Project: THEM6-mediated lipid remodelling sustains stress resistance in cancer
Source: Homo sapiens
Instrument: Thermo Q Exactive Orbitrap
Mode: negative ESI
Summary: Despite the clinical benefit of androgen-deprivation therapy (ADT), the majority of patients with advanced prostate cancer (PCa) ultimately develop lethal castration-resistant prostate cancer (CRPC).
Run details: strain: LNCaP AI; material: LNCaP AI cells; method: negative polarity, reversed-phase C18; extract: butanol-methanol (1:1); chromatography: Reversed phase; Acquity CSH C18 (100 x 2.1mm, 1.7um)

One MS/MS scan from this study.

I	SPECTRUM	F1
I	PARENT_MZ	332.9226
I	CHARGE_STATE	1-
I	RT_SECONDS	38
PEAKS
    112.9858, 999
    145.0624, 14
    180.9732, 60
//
Likely salt cluster ion: C5H5O10Na3K-.
